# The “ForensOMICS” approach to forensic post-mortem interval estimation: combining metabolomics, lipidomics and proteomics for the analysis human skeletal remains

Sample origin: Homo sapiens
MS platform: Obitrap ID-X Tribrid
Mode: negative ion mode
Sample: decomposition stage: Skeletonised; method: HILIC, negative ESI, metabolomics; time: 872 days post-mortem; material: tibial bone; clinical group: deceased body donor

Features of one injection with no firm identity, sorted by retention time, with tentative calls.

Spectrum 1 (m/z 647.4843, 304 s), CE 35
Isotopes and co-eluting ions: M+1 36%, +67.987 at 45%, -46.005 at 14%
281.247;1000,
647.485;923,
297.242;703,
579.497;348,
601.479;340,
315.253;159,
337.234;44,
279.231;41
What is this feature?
Tentative composition C37H68NaO7-. Another ion of the same compound would help confirm this.
Peak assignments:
315.253 C18H35O4-
601.479 C36H66NaO5- (CH2O2 lost)
647.485 precursor

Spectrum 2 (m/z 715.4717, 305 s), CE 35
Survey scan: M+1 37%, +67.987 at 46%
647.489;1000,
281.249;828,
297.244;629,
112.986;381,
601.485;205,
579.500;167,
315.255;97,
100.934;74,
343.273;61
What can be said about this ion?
Tentative composition C40H66F3O7-. Another ion of the same compound would help confirm this.
Peak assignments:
112.986 C2F3O2-
281.249 C18H33O2-
297.244 C18H33O3-
315.255 C18H35O4-

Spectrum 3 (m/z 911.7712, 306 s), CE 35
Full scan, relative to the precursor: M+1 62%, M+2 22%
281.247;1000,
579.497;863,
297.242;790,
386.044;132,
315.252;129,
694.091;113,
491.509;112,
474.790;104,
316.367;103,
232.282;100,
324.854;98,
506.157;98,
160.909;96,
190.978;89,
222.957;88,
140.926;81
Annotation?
Tentative composition C58H103O7-.
Peak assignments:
281.247 C18H33O2-
297.242 C18H33O3-
315.252 C18H35O4-
579.497 C36H67O5-

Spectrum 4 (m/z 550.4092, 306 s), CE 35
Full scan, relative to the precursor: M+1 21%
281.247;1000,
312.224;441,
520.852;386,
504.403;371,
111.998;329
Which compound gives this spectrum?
Tentative composition C32H56NO6-.
Peak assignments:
281.247 C18H33O2-
504.403 C31H54NO4- (CH2O2 lost)

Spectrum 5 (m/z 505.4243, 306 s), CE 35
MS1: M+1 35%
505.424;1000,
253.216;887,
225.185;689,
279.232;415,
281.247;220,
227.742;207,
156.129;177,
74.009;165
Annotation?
Likely formula C32H58O4 ([M-H]-, ion C32H57O4-).
Peak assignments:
225.185 C14H25O2-
253.216 C16H29O2-
279.232 C18H31O2-
281.247 C18H33O2-
505.424 precursor
Ranked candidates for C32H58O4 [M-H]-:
13% 8-[(Z)-tetradec-9-enoyl]oxyoctadec-9-enoic acid, CCCCC=CCCCCCCCC(=O)OC(C=CCCCCCCCC)CCCCCCC(=O)O
12% 9-[(9Z,12Z)-octadeca-9,12-dienoyl]oxytetradecanoic acid, CCCCCC=CCC=CCCCCCCCC(=O)OC(CCCCC)CCCCCCCC(=O)O
11% 8-[(Z)-hexadec-9-enoyl]oxyhexadec-9-enoic acid, CCCCCCC=CCCCCCCCC(=O)OC(C=CCCCCCC)CCCCCCC(=O)O
9% 7-[(9Z,12Z)-octadeca-9,12-dienoyl]oxytetradecanoic acid, CCCCCC=CCC=CCCCCCCCC(=O)OC(CCCCCCC)CCCCCC(=O)O
9% 5-[(9Z,12Z)-octadeca-9,12-dienoyl]oxytetradecanoic acid, CCCCCC=CCC=CCCCCCCCC(=O)OC(CCCCCCCCC)CCCC(=O)O
46% other

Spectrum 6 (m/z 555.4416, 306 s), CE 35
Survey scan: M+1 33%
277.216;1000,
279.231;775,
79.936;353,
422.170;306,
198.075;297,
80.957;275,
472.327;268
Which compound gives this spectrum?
Tentative composition C36H59O4-.
Peak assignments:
277.216 C18H29O2-
279.231 C18H31O2-

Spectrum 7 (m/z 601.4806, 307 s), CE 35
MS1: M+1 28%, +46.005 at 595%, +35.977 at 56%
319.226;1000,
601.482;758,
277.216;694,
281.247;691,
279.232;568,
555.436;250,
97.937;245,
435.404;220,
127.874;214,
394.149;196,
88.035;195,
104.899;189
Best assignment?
The ion is C38H65O5-. This scan alone may not settle the call.
Peak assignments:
277.216 C18H29O2-
279.232 C18H31O2-
281.247 C18H33O2-
319.226 C20H31O3-
555.436 C36H59O4- (C2H6O lost)
601.482 precursor

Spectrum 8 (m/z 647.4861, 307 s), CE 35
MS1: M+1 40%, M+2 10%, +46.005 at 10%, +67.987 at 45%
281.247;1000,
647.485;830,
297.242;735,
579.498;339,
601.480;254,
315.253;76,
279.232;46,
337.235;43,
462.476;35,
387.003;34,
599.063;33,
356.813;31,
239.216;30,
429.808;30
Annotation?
Tentative composition C37H68NaO7-. Another ion of the same compound would help confirm this.
Peak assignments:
315.253 C18H35O4-
601.480 C36H66NaO5- (CH2O2 lost)
647.485 precursor

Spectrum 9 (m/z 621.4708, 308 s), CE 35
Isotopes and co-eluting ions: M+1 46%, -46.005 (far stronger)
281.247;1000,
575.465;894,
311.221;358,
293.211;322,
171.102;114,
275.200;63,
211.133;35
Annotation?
Tentative composition C37H65O7-.
Peak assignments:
171.102 C9H15O3-
275.200 C18H27O2-
281.247 C18H33O2-
293.211 C18H29O3-
311.221 C18H31O4-
575.465 C36H63O5- (CH2O2 lost)

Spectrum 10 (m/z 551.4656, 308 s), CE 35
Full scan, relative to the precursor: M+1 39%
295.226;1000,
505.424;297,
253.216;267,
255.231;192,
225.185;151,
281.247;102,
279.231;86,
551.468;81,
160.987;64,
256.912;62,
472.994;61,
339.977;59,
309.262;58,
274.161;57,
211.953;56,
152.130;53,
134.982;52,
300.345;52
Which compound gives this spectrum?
Likely formula C34H64O5 ([M-H]-, ion C34H63O5-). This scan alone may not settle the call.
Peak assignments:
225.185 C14H25O2-
253.216 C16H29O2-
255.231 C16H31O2-
279.231 C18H31O2-
281.247 C18H33O2-
295.226 C18H31O3-
505.424 C32H57O4- (C2H6O lost)
551.468 precursor

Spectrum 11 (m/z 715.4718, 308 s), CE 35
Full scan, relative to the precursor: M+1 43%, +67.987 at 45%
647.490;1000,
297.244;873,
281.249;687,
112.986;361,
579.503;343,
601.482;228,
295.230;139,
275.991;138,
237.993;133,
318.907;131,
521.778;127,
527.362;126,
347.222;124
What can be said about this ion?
Likely formula C38H66O5 ([M+CF3COO]-, ion C40H66F3O7-). Another ion of the same compound would help confirm this.
Peak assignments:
112.986 C2F3O2-
281.249 C18H33O2-
295.230 C15H32FO4-
297.244 C18H33O3-

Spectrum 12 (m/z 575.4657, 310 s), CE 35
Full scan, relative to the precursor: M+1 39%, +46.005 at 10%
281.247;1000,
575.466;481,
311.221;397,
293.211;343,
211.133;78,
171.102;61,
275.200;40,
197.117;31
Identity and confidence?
Tentative composition C34H64NaO5-. Another ion of the same compound would help confirm this.
Peak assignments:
171.102 C9H15O3-
575.466 precursor

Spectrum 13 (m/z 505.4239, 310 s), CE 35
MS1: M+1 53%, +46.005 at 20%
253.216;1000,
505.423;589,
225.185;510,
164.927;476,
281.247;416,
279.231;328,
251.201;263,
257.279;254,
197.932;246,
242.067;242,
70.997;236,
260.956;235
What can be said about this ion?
Tentative composition C32H57O4-.
Peak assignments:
225.185 C14H25O2-
251.201 C16H27O2-
253.216 C16H29O2-
279.231 C18H31O2-
281.247 C18H33O2-
505.423 precursor
Ranked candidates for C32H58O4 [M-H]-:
39% 8-[(Z)-hexadec-9-enoyl]oxyhexadec-9-enoic acid, CCCCCCC=CCCCCCCCC(=O)OC(C=CCCCCCC)CCCCCCC(=O)O
9% 8-[(Z)-tetradec-9-enoyl]oxyoctadec-9-enoic acid, CCCCC=CCCCCCCCC(=O)OC(C=CCCCCCCCC)CCCCCCC(=O)O
3% 3-[(9Z,12Z)-octadeca-9,12-dienoyl]oxytetradecanoic acid, CCCCCC=CCC=CCCCCCCCC(=O)OC(CCCCCCCCCCC)CC(=O)O
3% 7-[(9Z,12Z)-octadeca-9,12-dienoyl]oxytetradecanoic acid, CCCCCC=CCC=CCCCCCCCC(=O)OC(CCCCCCC)CCCCCC(=O)O
46% other

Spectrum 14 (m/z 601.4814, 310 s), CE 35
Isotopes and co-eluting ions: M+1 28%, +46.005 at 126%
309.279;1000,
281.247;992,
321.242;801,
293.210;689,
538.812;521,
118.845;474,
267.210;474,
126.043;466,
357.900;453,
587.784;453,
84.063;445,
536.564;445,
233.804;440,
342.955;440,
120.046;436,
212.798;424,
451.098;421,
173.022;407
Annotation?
The ion is C38H65O5-. This scan alone may not settle the call. Some main peaks are unassigned, so the spectrum may be mixed.

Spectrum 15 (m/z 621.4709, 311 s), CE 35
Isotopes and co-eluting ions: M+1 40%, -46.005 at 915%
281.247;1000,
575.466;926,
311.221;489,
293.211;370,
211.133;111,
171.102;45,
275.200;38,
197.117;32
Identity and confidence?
Tentative composition C37H65O7-.
Peak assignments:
171.102 C9H15O3-
211.133 C12H19O3-
281.247 C18H33O2-
293.211 C18H29O3-
311.221 C18H31O4-
575.466 C36H63O5- (CH2O2 lost)

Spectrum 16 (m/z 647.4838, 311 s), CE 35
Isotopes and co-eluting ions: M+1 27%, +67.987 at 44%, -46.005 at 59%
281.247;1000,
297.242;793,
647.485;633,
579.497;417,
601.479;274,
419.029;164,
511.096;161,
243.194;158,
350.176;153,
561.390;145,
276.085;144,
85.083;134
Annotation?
Mass differences fit CH2O2 to 601.479. Formula candidates: C34H67N2O9-, score 0.30. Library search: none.

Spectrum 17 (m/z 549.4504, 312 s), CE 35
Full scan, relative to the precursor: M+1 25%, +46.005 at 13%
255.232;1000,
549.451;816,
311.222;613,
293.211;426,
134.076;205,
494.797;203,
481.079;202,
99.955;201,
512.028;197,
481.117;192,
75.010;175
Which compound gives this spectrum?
Tentative composition C34H61O5-.
Peak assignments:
255.232 C16H31O2-
293.211 C18H29O3-
311.222 C18H31O4-
549.451 precursor

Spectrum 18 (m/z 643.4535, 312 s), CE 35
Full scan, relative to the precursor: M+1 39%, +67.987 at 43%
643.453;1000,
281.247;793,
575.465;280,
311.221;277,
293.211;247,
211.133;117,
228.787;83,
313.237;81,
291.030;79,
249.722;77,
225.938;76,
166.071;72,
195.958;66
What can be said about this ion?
Formula candidates: C34H63N2O9-, score 0.23. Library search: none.

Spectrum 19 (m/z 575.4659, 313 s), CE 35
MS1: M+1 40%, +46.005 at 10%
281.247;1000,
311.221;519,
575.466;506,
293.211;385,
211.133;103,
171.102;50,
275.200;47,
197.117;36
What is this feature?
Tentative composition C34H64NaO5-. Another ion of the same compound would help confirm this.
Peak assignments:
171.102 C9H15O3-
211.133 C12H19O3-
575.466 precursor

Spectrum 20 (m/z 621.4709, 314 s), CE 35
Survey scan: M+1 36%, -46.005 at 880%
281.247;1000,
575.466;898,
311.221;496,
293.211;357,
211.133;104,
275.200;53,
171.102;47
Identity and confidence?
Tentative composition C35H66NaO7-. Another ion of the same compound would help confirm this.
Peak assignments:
171.102 C9H15O3-
211.133 C12H19O3-
575.466 C34H64NaO5- (CH2O2 lost)

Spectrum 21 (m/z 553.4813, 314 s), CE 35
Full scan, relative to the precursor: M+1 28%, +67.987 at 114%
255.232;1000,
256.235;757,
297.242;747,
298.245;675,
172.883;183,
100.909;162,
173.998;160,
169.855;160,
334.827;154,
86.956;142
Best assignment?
The ion is C34H65O5-. Some main peaks are unassigned, so the spectrum may be mixed.

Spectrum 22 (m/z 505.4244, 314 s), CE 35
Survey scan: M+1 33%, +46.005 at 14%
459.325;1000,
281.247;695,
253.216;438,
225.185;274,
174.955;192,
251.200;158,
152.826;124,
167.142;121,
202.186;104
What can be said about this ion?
Likely formula C32H58O4 ([M-H]-, ion C32H57O4-). Likely class: Fatty Acyls.
Peak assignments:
167.142 C11H19O-
225.185 C14H25O2-
251.200 C16H27O2-
253.216 C16H29O2-
281.247 C18H33O2-
Ranked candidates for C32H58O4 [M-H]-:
47% 8-[(Z)-hexadec-9-enoyl]oxyhexadec-9-enoic acid, CCCCCCC=CCCCCCCCC(=O)OC(C=CCCCCCC)CCCCCCC(=O)O
15% CCCCC=CCCCCCCCC(=O)OC(CC=CCCCCCCCC(=O)O)CCCCCC
12% 8-[(Z)-octadec-9-enoyl]oxytetradec-9-enoic acid, CCCCC=CC(CCCCCCC(=O)O)OC(=O)CCCCCCCC=CCCCCCCCC
4% 8-[(Z)-tetradec-9-enoyl]oxyoctadec-9-enoic acid, CCCCC=CCCCCCCCC(=O)OC(C=CCCCCCCCC)CCCCCCC(=O)O
22% other

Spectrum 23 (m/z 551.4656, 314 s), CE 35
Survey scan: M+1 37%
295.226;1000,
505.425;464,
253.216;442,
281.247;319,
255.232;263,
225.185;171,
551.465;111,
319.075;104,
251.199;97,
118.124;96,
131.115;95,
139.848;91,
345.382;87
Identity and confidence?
Mass differences fit C2H6O to 505.425. Formula candidates: C34H63O5-, score 0.81. If right, neutral C34H64O5, [M-H]-. If C34H63O5-: fragment formulas: 505.425 C32H57O4-, 295.226 C18H31O3-, 281.247 C18H33O2-, 255.232 C16H31O2-, 253.216 C16H29O2-, 251.199 C16H27O2-, 225.185 C14H25O2-. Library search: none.

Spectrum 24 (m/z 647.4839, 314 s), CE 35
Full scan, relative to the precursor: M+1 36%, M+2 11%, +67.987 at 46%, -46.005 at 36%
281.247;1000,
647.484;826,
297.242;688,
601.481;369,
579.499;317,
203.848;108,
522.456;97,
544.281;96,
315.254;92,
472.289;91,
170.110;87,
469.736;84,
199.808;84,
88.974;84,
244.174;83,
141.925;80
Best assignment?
Tentative composition C37H68NaO7-. Another ion of the same compound would help confirm this.
Peak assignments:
315.254 C18H35O4-
601.481 C36H66NaO5- (CH2O2 lost)
647.484 precursor

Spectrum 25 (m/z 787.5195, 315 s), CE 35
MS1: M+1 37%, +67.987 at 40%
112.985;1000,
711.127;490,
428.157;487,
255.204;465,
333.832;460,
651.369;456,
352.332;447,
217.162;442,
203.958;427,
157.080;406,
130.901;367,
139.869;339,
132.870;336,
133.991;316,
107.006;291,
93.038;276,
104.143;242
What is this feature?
Tentative composition C39H77N2NaO10P-. Another ion of the same compound would help confirm this.
